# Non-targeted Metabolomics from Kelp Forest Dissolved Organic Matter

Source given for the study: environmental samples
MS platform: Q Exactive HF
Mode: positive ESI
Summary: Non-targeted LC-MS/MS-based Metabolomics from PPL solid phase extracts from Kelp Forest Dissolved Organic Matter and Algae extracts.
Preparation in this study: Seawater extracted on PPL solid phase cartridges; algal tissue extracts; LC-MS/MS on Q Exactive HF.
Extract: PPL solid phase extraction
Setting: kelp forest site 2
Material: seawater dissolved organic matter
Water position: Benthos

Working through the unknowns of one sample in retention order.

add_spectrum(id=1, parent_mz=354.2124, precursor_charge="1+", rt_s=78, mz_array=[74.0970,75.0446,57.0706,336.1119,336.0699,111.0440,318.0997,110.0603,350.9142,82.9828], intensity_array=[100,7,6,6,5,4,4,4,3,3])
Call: Tentative formulas, best first: C15H32NO8+, score 0.73. Under C15H32NO8+: main product ions: 111.0440 C6H7O2+, 75.0446 C3H7O2+, 57.0706 C4H9+.

add_spectrum(id=2, parent_mz=281.1497, precursor_charge="1+", rt_s=81, mz_array=[281.1501,263.1388,245.1278,263.1035,207.1126,193.1344,235.1081,237.1234,266.9980,163.0870,217.1323,191.1188,219.1495,190.0867], intensity_array=[100,33,18,10,7,7,5,5,4,4,4,4,4,4], label=["precursor","C14H19N2O3+ loss of H2O","","","C11H15N2O2+ loss of C3H6O2","C11H17N2O+ loss of C3H4O3","C12H15N2O3+ loss of C2H6O","C12H17N2O3+ loss of C2H4O","","C9H11N2O+","","C11H15N2O+ loss of C3H6O3","C13H19N2O+ loss of CH2O3","C11H12NO2+ loss of C3H9NO2"])
Call: Ion C14H21N2O4+, likely [M+H]+ of C14H20N2O4; structure open. Confidence 0.78.

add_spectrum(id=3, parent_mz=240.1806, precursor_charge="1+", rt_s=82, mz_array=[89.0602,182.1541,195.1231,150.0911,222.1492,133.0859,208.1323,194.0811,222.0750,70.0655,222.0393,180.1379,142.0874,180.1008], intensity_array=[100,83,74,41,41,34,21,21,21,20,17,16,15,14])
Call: Best ion formula, uncertain: C10H26NO5+.

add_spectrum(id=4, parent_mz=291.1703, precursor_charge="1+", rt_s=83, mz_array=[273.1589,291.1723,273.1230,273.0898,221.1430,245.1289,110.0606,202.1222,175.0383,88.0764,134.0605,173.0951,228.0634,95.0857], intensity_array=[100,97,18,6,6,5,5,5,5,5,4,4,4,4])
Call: Ion formula C16H23N2O3+; adduct and structure open. This ion alone may not settle the call.

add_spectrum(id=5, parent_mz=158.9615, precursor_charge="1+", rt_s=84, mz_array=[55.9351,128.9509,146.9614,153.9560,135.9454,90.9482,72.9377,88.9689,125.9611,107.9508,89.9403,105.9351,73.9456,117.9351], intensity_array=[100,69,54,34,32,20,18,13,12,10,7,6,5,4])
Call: Reads as inorganic or metal-containing ion. Confidence 0.80.

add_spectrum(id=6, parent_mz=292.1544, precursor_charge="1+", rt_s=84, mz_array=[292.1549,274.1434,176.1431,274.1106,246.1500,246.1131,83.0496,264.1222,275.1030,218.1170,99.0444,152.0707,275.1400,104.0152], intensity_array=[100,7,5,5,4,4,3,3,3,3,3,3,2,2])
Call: Ion C16H22NO4+, likely [M+H]+ of C16H21NO4; structure open.

add_spectrum(id=7, parent_mz=282.1701, precursor_charge="1+", rt_s=85, mz_array=[282.1699,74.0970,236.1281,178.0863,224.0922,74.0241,222.1491,264.1592,194.1179,264.0862,151.0746,149.0961,222.1132,208.1331], intensity_array=[100,11,9,6,4,4,4,3,3,3,3,3,3,3], label=["precursor","C4H12N+","C13H18NO3+ loss of C2H6O","C10H12NO2+","C11H14NO4+ loss of C4H10","C2H4NO2+","C13H20NO2+ loss of C2H4O2","C15H22NO3+ loss of H2O","C11H16NO2+ loss of C4H8O2","","","C10H13O+","C12H16NO3+ loss of C3H8O","C12H18NO2+ loss of C3H6O2"])
Call: Ion C15H24NO4+, likely [M+H]+ of C15H23NO4; structure open. Confidence 0.76.

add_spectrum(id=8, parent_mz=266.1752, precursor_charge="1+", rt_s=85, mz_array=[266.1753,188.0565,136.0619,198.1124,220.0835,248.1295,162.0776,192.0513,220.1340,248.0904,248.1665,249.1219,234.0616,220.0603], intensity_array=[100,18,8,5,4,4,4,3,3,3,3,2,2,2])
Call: Ion formula C15H24NO3+; adduct and structure open. A better scan would help confirm this.

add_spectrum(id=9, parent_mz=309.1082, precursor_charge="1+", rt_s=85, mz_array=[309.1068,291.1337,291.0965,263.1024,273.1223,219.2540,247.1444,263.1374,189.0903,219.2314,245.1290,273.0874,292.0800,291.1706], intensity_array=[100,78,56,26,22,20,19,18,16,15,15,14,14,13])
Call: Best ion formula, uncertain: C14H17N2O6+. A better scan would help confirm this.

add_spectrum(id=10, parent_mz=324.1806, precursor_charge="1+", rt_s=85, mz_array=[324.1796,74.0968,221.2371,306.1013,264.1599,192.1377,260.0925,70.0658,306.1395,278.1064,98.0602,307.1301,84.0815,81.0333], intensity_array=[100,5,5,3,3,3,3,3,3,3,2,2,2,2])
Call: Best ion formula, uncertain: C17H26NO5+. This ion alone may not settle the call.

add_spectrum(id=11, parent_mz=233.1286, precursor_charge="1+", rt_s=85, mz_array=[233.1286,187.1240,189.1389,219.2679,215.1176,187.0753,188.1068,215.0830,131.0854,159.0798,159.1164,188.1447,216.1390,85.8760], intensity_array=[100,14,7,6,5,3,3,2,2,2,2,2,2,1], label=["precursor","C12H15N2+ loss of CH2O2","C12H17N2+ loss of CO2","","C13H15N2O+ loss of H2O","C12H11O2+ loss of CH6N2","C12H14NO+ loss of CH3NO","","C10H11+","","C12H15+ loss of CH2N2O2","","",""])
Call: Ion C13H17N2O2+, likely [M+H]+ of C13H16N2O2; structure open. Confidence 0.72.

add_spectrum(id=12, parent_mz=352.1967, precursor_charge="1+", rt_s=86, mz_array=[74.0970,320.1710,144.1020,160.0969,58.0658,334.1333,87.0444,110.0604,130.0861,334.0902,88.0761,124.0755,335.1224,83.0496], intensity_array=[100,54,53,48,31,29,25,24,24,22,21,20,19,19], label=["C4H12N+","C14H26NO7+ loss of CH4O","C7H14NO2+","C7H14NO3+","C3H8N+","","C4H7O2+","C6H8NO+","C6H12NO2+","","C4H10NO+","C7H10NO+","","C5H7O+"])
Call: Ion C15H30NO8+, likely [M+H]+ of C15H29NO8; structure open. Class: Organooxygen compounds. A better scan would help confirm this. Confidence 0.91.

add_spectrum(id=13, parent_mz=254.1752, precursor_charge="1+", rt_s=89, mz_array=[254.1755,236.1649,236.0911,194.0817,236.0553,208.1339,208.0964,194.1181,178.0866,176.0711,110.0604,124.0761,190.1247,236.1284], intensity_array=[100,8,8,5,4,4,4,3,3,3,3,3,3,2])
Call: Best ion formula, uncertain: C14H24NO3+.

add_spectrum(id=14, parent_mz=294.1701, precursor_charge="1+", rt_s=90, mz_array=[294.1702,218.0293,276.1597,276.1273,248.1650,220.1336,234.0774,234.1492,230.1551,249.1250,277.1206,124.0757,84.0814,126.0558], intensity_array=[100,5,5,4,3,2,2,2,2,2,2,2,2,2], label=["precursor","","C16H22NO3+ loss of H2O","","C15H22NO2+ loss of CH2O2","C13H18NO2+ loss of C3H6O2","","C14H20NO2+ loss of C2H4O2","C15H20NO+ loss of CH2O2 + H2O","","","C7H10NO+","C5H10N+","C6H8NO2+"])
Call: Best ion formula, uncertain: C16H24NO4+. Confidence 0.81.

add_spectrum(id=15, parent_mz=252.1231, precursor_charge="1+", rt_s=90, mz_array=[234.1126,252.1243,220.0971,206.0821,192.1020,104.1077,219.8617,234.0731,188.1067,206.1180,234.1519,162.0914,164.0702,135.0803], intensity_array=[100,88,20,14,12,10,10,9,9,9,9,8,8,8], label=["C13H16NO3+ loss of H2O","precursor","C12H14NO3+ loss of CH4O","C11H12NO3+ loss of C2H6O","C11H14NO2+ loss of C2H4O2","C5H14NO+","","","C12H14NO+ loss of CH2O2 + H2O","C12H16NO2+ loss of CH2O2","","C10H12NO+ loss of C3H6O3","C9H10NO2+ loss of C4H8O2","C9H11O+"])
Call: Ion C13H18NO4+, likely [M+H]+ of C13H17NO4; structure open. Confidence 0.84.

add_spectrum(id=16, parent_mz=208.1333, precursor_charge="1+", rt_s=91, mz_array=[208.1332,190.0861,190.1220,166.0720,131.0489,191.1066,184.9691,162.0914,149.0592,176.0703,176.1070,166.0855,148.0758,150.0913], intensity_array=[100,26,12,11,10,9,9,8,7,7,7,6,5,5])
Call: Ion formula C12H18NO2+; adduct and structure open.

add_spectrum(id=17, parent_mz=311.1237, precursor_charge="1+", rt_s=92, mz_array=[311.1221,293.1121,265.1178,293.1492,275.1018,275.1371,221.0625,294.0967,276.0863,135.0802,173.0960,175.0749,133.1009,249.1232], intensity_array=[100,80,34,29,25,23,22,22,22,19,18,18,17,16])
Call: Neutral losses: H2O + NH3 to 276.0863, CH2O2 to 265.1178.

add_spectrum(id=18, parent_mz=239.1391, precursor_charge="1+", rt_s=92, mz_array=[239.1395,89.0603,221.1285,221.0929,203.1180,193.0985,151.0753,133.0863,175.1235,219.2569,193.1329,193.0486,175.0749,93.0701], intensity_array=[100,47,33,18,18,14,11,10,10,10,8,8,7,7], label=["precursor","","C12H17N2O2+ loss of H2O","","C12H15N2O+ loss of 2 H2O","C10H13N2O2+ loss of C2H6O","C9H11O2+ loss of C3H8N2O","","C11H15N2+ loss of CH2O2 + H2O","","","","C11H11O2+ loss of CH8N2O","C7H9+"])
Call: Best ion formula, uncertain: C12H19N2O3+. Confidence 0.84.

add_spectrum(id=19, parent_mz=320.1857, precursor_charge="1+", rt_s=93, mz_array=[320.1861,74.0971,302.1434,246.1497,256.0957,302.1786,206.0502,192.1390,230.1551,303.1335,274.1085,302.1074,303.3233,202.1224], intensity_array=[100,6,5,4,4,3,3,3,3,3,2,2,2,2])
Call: Best ion formula, uncertain: C18H26NO4+.

add_spectrum(id=20, parent_mz=326.1962, precursor_charge="1+", rt_s=94, mz_array=[326.1956,74.0970,308.1870,238.1805,308.1138,180.0870,190.1591,280.1156,83.0497,70.0659,57.0706,290.1031,220.0977,124.0755], intensity_array=[100,30,6,6,6,5,5,5,5,4,4,4,4,4], label=["precursor","C4H12N+","C17H26NO4+ loss of H2O","C14H24NO2+ loss of C3H4O3","","C6H14NO5+","C13H20N+","","C5H7O+","C4H8N+","C4H9+","","","C7H10NO+"])
Call: Best ion formula, uncertain: C17H28NO5+. Confidence 0.83.

add_spectrum(id=21, parent_mz=171.1493, precursor_charge="1+", rt_s=94, mz_array=[171.1492,89.0714,72.0450,83.0862,148.9769,111.0447,55.0550,125.0599,89.9402,83.0494,130.9664,113.0711,107.9507,96.0448], intensity_array=[100,99,88,24,16,10,10,7,7,6,5,4,4,4], label=["precursor","C3H9N2O+ loss of C6H10","C3H6NO+ loss of C6H13N","C6H11+ loss of C3H8N2O","","","C4H7+","","","C5H7O+ loss of C4H12N2","","C5H9N2O+ loss of C4H10","",""])
Call: Ion C9H19N2O+, likely [M+H]+ of C9H18N2O; structure open. Confidence 0.86.
Chance of each structure for C9H18N2O [M+H]+: 3-Cyclohexyl-1,1-dimethylurea, CN(C)C(=O)NC1CCCCC1, p=0.13; not listed, p=0.87

add_spectrum(id=22, parent_mz=237.1235, precursor_charge="1+", rt_s=96, mz_array=[237.1240,219.1136,205.0973,219.1489,191.1203,177.1028,219.0765,220.0173,201.9228,135.0805,183.9128,91.0550,131.0857,121.0649], intensity_array=[100,20,20,10,9,7,7,6,4,4,4,3,3,3], label=["precursor","C12H15N2O2+ loss of H2O","C11H13N2O2+ loss of CH4O","","","C10H13N2O+ loss of C2H4O2","","","","C9H11O+","","C7H7+","C10H11+","C8H9O+"])
Call: Ion C12H17N2O3+, likely [M+H]+ of C12H16N2O3; structure open. Confidence 0.71.
Chance of each structure for C12H16N2O3 [M+H]+: Cyclobarbital, CCC1(C2=CCCCC2)C(=O)NC(=O)NC1=O, p=0.30; not listed, p=0.70

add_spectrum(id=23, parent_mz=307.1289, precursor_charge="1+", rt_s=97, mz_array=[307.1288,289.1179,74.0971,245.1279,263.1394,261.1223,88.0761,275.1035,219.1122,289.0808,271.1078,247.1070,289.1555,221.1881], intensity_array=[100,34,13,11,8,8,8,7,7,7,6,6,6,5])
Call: Ion C15H19N2O5+, likely [M+H]+ of C15H18N2O5; structure open.

add_spectrum(id=24, parent_mz=353.1345, precursor_charge="1+", rt_s=99, mz_array=[335.1228,353.1332,289.1170,317.1114,74.0971,307.1278,309.1439,325.1861,335.1631,138.0552,119.0852,109.0654,173.0967,289.0793], intensity_array=[100,70,39,39,36,35,35,29,27,27,20,20,20,19], label=["","precursor","C12H19NO7+•","","C4H12N+","","","","","C7H8NO2+","C9H11+","C7H9O+","C12H13O+",""])
Call: Best ion formula, uncertain: C16H21N2O7+. A better scan would help confirm this. Confidence 0.89.

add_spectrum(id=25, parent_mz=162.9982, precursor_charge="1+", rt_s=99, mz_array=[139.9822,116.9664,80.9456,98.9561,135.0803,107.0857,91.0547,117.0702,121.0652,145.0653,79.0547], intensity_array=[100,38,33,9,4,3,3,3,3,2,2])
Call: Reads as inorganic or metal-containing ion. Confidence 0.80.

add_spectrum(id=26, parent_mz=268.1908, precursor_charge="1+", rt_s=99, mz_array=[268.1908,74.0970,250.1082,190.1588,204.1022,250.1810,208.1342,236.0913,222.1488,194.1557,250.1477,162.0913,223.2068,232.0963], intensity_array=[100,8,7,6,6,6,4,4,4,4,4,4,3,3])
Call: Ion formula C15H26NO3+; adduct and structure open. A better scan would help confirm this.

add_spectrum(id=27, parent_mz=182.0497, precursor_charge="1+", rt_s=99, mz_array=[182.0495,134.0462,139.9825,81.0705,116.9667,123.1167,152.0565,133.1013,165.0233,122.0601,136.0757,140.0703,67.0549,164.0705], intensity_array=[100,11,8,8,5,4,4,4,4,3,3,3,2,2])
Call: Ion C6H8N5S+, likely [M+H]+ of C6H7N5S; structure open.

add_spectrum(id=28, parent_mz=194.1177, precursor_charge="1+", rt_s=100, mz_array=[194.1186,135.0441,162.0914,124.0506,176.1072,181.0723,134.0965,163.0613,176.0346,58.0658,166.0860,149.0600,176.1434,136.0758], intensity_array=[100,36,28,25,20,13,13,12,11,9,8,8,8,7], label=["precursor","C8H7O2+ loss of C3H9N","C10H12NO+ loss of CH4O","","C11H14NO+ loss of H2O","","C9H12N+ loss of C2H4O2","","","C3H8N+","C9H12NO2+ loss of C2H4","C9H9O2+ loss of C2H7N","","C8H10NO+ loss of C3H6O"])
Call: Ion C11H16NO2+, likely [M+H]+ of C11H15NO2; structure open. Confidence 0.72.

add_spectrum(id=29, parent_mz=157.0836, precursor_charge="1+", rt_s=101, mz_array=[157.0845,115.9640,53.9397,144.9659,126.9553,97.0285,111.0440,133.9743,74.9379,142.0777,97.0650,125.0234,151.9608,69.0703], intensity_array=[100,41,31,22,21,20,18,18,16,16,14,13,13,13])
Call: Fragments with one fitting formula: 111.0440 C6H7O2+, 97.0285 C5H5O2+.
